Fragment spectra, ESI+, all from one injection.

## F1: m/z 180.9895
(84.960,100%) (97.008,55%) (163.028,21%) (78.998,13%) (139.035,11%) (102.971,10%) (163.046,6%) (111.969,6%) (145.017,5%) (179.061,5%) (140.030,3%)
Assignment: Likely inorganic or metal-containing ion. This scan alone may not settle the call. It comes off at 4.5 min.

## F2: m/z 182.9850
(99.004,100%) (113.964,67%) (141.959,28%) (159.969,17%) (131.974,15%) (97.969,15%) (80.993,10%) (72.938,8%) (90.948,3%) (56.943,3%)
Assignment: Likely inorganic or metal-containing ion. It comes off at 4.5 min.

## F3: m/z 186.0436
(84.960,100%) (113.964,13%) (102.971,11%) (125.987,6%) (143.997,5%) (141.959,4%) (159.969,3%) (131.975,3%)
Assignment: Likely inorganic or metal-containing ion. It comes off at 4.5 min.

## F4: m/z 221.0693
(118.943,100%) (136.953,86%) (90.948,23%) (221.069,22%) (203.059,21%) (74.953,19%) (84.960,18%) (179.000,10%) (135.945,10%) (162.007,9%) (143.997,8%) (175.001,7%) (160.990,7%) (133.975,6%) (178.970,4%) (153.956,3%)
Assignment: Reads as iron adduct ion (FeC5H17N4O2+). It comes off at 4.5 min.

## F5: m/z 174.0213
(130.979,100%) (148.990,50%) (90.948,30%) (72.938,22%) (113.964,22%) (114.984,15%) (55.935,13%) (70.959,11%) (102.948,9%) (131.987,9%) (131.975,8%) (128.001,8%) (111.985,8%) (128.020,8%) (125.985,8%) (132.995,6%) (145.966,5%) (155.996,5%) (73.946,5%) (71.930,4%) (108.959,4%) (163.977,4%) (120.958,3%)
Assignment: Likely inorganic or metal-containing ion. It comes off at 4.5 min.

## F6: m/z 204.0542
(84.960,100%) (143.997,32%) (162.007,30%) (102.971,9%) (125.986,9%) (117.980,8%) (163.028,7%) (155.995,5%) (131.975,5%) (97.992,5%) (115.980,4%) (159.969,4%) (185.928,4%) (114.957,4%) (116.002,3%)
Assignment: Reads as calcium adduct ion (CaC7H13N2ONa+). It comes off at 4.5 min.

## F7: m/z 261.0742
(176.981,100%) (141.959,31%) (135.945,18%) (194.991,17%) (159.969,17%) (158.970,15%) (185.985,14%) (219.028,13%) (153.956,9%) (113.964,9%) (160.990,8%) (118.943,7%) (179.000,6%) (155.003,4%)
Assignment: Reads as iron adduct ion (FeC6H20N3O3Na+). It comes off at 4.5 min.

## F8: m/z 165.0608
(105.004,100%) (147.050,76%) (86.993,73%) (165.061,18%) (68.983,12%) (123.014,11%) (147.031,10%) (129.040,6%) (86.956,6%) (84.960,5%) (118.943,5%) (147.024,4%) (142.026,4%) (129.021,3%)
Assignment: Precursor loses H2O to 147.050, C3H6 to 123.014. No confident formula. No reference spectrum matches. It comes off at 4.5 min.

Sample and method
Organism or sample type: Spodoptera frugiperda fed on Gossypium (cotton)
Mass spectrometer: Q Exactive
Preparation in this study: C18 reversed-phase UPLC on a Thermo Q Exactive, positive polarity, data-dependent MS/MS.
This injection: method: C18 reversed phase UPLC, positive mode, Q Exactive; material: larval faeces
Project: Massive Cotton pos gutcontent faeces
MassIVE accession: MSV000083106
